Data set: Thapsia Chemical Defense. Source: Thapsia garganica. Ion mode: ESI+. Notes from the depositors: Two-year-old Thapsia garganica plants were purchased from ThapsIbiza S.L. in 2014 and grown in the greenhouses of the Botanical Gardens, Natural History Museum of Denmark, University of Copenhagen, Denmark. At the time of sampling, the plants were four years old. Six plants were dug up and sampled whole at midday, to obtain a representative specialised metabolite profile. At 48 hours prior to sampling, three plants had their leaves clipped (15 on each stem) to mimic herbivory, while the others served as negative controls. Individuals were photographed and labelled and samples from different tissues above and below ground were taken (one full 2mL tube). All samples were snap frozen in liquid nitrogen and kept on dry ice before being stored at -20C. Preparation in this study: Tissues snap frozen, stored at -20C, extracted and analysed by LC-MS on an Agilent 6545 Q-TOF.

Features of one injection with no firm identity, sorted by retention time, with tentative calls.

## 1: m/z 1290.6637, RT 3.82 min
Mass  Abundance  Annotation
83.0484  17  C5H7O+
143.0850  31  C11H11+
161.0953  23  C11H13O+
189.0909  20  C12H13O2+
205.0849  16  C12H13O3+
217.0853  34  C13H13O3+
231.1011  44  C14H15O3+
259.0961  37  C15H15O4+
277.1057  42  C15H17O5+
333.1704  30  C19H25O5+
349.1650  20  C19H25O6+
361.1642  25  C20H25O6+
379.1745  31  C20H27O7+
477.2472  100  C26H37O8+
Interpretation: Likely formula C33H48O12 ([2M+NH4]+, ion C66H100NO24+). Class: Carboxylic acids and derivatives. This ion alone may not settle the call. (p = 0.87)

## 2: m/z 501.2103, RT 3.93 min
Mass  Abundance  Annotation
41.0387  14  C3H5+
43.0549  4
55.0534  30  C4H7+
57.0696  22  C4H9+
69.0334  100  C4H5O+
69.0756  4
83.0492  47  C5H7O+
88.0761  4
132.1022  4
133.0635  3
234.0873  4
235.0960  5  C13H15O4+
299.0919  3
317.1740  3
Interpretation: Likely formula C25H34O9 ([M+Na]+, ion C25H34NaO9+). This scan alone may not settle the call. (p = 0.78)

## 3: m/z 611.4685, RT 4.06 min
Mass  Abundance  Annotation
91.0551  7  C7H7+
93.0688  7  C7H9+
121.1016  7  C9H13+
145.1007  7  C11H13+
147.1170  13  C11H15+
161.1312  8  C12H17+
187.1495  7
241.1945  21  C18H25+
259.2036  17  C18H27O+
333.2429  16  C21H33O3+
335.2584  27  C21H35O3+
519.4180  8  C36H55O2+ (loss of C3H8O3)
593.4564  19  C39H61O4+ (loss of H2O)
611.4663  100  C39H63O5+ precursor
Interpretation: Ion formula probably C39H63O5+.

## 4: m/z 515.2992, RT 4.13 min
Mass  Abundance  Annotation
55.0534  68  C4H7+
57.0695  43  C4H9+
83.0488  100  C5H7O+
143.0854  28  C11H11+
144.0949  20
145.1008  29  C11H13+
159.1176  36  C12H15+
183.1164  60  C14H15+
187.1113  51  C13H15O+
189.0887  16
201.1266  58  C14H17O+
229.1226  15  C15H17O2+
269.1144  22
371.1787  19
Interpretation: Ion formula probably C30H43O7+. (p = 0.55)

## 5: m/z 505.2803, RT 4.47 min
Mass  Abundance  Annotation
143.0849  69  C11H11+
161.0951  36  C11H13O+
189.0905  42  C12H13O2+
199.0749  42  C13H11O2+
205.0857  40  C12H13O3+
213.0910  29  C14H13O2+
215.1069  36  C14H15O2+
217.0856  77  C13H13O3+
231.1008  63  C14H15O3+
259.0962  96  C15H15O4+
277.1065  100  C15H17O5+
333.1697  27  C19H25O5+ (loss of C9H16O3)
361.1651  37  C20H25O6+ (loss of C8H16O2)
505.2796  59  C28H41O8+ precursor
Interpretation: Likely formula C28H40O8 ([M+H]+, ion C28H41O8+). (p = 0.83)

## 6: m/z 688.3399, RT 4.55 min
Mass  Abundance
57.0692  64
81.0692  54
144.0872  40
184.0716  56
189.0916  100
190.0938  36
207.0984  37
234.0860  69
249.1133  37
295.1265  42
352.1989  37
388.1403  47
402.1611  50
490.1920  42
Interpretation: Low-mass fragments fit 81.0692 C6H9+, 57.0692 C4H9+.

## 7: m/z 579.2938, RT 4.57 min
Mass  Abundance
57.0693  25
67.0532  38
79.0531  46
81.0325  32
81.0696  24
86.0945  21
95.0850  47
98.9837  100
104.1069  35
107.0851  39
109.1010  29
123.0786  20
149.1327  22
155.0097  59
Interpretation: Low-mass fragments fit 149.1327 C11H17+, 109.1010 C8H13+, 107.0851 C8H11+, 104.1069 C5H14NO+, 95.0850 C7H11+, 81.0696 C6H9+, 57.0693 C4H9+.

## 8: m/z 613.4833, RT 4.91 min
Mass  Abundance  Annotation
69.0693  40  C5H9+
73.0465  56
81.0686  32  C6H9+
91.0539  31  C7H7+
93.0691  44  C7H9+
95.0850  49  C7H11+
107.0849  36  C8H11+
109.1004  100  C8H13+
121.1003  34  C9H13+
135.1169  65  C10H15+
145.1007  63  C11H13+
207.0334  32
401.3394  39  C27H45O2+
613.4816  44  C39H65O5+ precursor
Interpretation: Likely formula C39H64O5 ([M+H]+, ion C39H65O5+). (p = 0.83)

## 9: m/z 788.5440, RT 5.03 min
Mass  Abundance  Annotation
101.0684  1
102.0908  1
184.0719  20  C5H15NO4P+
203.1429  1
349.2377  2  C21H33O4+
439.2306  1
446.2162  5  C17H37NO10P+
621.2659  1
752.5226  2  C42H75NO8P+ (loss of 2 H2O)
754.5389  6
754.9812  1
770.5302  31  C42H77NO9P+ (loss of H2O)
771.5359  1
788.5440  100  C42H79NO10P+ precursor
Interpretation: Probably PS 36:2, C42H78NO10P, as [M+H]+. This scan alone may not settle the call. (p = 0.77)

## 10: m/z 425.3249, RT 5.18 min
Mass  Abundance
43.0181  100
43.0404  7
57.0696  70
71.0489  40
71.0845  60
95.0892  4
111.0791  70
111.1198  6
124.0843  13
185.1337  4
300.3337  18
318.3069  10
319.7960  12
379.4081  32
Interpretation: Low-mass fragments fit 71.0845 C5H11+, 57.0696 C4H9+, 43.0181 C2H3O+. Tentative formulas, best first: C25H45O5+, score 0.49.

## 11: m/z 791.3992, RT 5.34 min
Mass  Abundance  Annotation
184.0722  5
399.1776  16
747.4096  100  C42H60NaO10+ (loss of CO2)
747.5410  4
748.4117  7
791.3990  38  C43H60NaO12+ precursor
Interpretation: Ion formula probably C43H60NaO12+. Class: Macrolides and analogues. (p = 0.51).
Ranked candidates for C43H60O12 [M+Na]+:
- 39% goniodomin A, C=C1CC(O)C2OC1C(=O)OC(C1(O)OCCC(C)C1C)C=CCC(O)C(O)C(=C)C1CCC(O1)C1C=CCC(O1)C1CCC(=C)C3(CC(C)C(=C)C2O3)O1
- 61% other

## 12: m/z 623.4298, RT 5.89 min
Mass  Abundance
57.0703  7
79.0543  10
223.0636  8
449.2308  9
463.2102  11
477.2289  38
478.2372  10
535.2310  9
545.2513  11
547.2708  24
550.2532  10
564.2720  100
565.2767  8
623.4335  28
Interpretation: Low-mass fragments fit 79.0543 C6H7+, 57.0703 C4H9+.

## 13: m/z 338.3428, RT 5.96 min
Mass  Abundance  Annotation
41.0381  30  C3H5+
43.0538  81  C3H7+
55.0173  16  C3H3O+
55.0538  100  C4H7+
57.0694  77  C4H9+
67.0536  22  C5H7+
69.0696  92  C5H9+
71.0851  25  C5H11+
79.0537  16  C6H7+
81.0696  28  C6H9+
83.0851  25  C6H11+
86.0589  13  C4H8NO+
93.0690  10  C7H9+
95.0850  18  C7H11+
Interpretation: A weak lead: FA 22:1 amide, C22H43NO, [M+H]+. (p = 0.50)

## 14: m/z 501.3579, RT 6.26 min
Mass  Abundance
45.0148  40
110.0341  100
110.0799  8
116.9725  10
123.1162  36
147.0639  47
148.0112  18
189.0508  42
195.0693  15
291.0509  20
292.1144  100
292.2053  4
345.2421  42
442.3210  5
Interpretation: Low-mass fragments fit 123.1162 C9H15+, 110.0341 C4H4N3O+.

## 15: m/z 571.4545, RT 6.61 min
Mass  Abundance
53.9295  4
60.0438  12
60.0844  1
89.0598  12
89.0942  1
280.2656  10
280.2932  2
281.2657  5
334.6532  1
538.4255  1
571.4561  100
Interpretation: Low-mass fragments fit 89.0598 C4H9O2+, 60.0438 C2H6NO+.

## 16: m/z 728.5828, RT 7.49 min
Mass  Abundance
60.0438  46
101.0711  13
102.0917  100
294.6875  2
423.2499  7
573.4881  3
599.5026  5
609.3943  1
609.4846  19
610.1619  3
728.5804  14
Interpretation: Low-mass fragments fit 102.0917 C5H12NO+, 101.0711 C4H9N2O+, 60.0438 C2H6NO+.

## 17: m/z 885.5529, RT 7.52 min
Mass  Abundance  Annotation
101.0704  10  C4H9N2O+
475.6518  3
547.2328  100  C33H31N4O4+
547.5547  6
548.2283  4
579.2574  6  C34H35N4O5+
604.6057  3
606.2422  19  C35H34N4O6+•
607.2559  71  C35H35N4O6+
607.7399  4
608.0728  3
857.5575  8  C54H73N4O5+ (loss of CO)
860.0926  3
885.5526  14  C55H73N4O6+ precursor
Interpretation: Likely formula C55H72N4O6 ([M+H]+, ion C55H73N4O6+). Class: Tetrapyrroles and derivatives. (p = 0.81).
Ranked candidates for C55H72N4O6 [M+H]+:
- 61% Pheophytin-b, C=Cc1c(C)c2cc3nc(c4c5[nH]c(cc6nc(cc1[nH]2)C(C=O)=C6CC)c(C)c5C(=O)C4C(=O)OC)C(CCC(=O)OCC=C(C)CCCC(C)CCCC(C)CCCC(C)C)C3C
- 39% other

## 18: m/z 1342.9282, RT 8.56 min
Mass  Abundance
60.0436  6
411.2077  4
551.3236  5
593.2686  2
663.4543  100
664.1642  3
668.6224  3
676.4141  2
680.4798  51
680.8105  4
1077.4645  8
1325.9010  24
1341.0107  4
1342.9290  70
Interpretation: Ion formula C84H130NO8P2+; adduct and structure open. This ion alone may not settle the call. Much of the strong signal is not assigned to this ion.

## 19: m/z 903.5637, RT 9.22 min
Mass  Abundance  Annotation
41.0369  26
86.0952  24  C5H12N+
503.2461  18
521.2615  21  C30H37N2O6+
537.2473  46  C32H33N4O4+
538.2566  66
564.2409  19  C35H34NO6+
565.2470  57  C33H33N4O5+
566.2442  26  C34H34N2O6+•
581.2751  39  C34H37N4O5+
606.2440  29  C37H36NO7+
625.2652  100  C35H37N4O7+
885.5558  40  C55H73N4O6+ (loss of H2O)
903.5642  39  C55H75N4O7+ precursor
Interpretation: [M+H]+ of C55H74N4O7; a weak lead is C=Cc1c(C)c2cc3nc(c4c5nc(cc6[nH]c(cc1[nH]2)c(C)c6CC)C(C)=C5C(=O)OC4(O)C(=O)OC)C(CCC(=O)OCC=C(C)CCCC(C)CCCC(C)CCCC(C)C)C3C or something close to it. (p = 0.58).
Ranked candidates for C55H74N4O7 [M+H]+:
- 58% C=Cc1c(C)c2cc3nc(c4c5nc(cc6[nH]c(cc1[nH]2)c(C)c6CC)C(C)=C5C(=O)OC4(O)C(=O)OC)C(CCC(=O)OCC=C(C)CCCC(C)CCCC(C)CCCC(C)C)C3C
- 42% other

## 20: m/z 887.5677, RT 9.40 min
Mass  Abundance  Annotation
60.0444  16  C2H6NO+
111.1165  8  C8H15+
420.2308  11  C30H30NO+
513.2275  10
531.2372  24  C33H31N4O3+
541.2194  9
548.2510  8  C34H34N3O4+
549.2334  16  C34H33N2O5+
559.2299  9  C34H31N4O4+
591.2607  100  C35H35N4O5+
592.2678  26  C37H38NO6+
608.2564  21
609.2705  30  C35H37N4O6+
887.5712  20  C55H75N4O6+ precursor
Interpretation: Ion formula probably C55H75N4O6+. Class: Tetrapyrroles and derivatives. (p = 0.58).
Ranked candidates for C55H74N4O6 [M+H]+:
- 21% Bacteriochlorophyll B, CC=C1c2cc3[nH]c4c(c3C)C(=O)C(C(=O)OC)c4c3nc(cc4[nH]c(cc(n2)C1C)c(C(C)=O)c4C)C(C)C3CCC(=O)OCC=C(C)CCCC(C)CCCC(C)CCCC(C)C
- 3% C=Cc1c2[nH]c(c1C)C=C1NC(=C3c4[nH]c(c(C)c4C(=O)C3C(=O)OC)C=c3[nH]c(c(C=O)c3CC)=C2)C(CCC(=O)OCC=C(C)CCCC(C)CCCC(C)CCCC(C)C)C1C
- 76% other
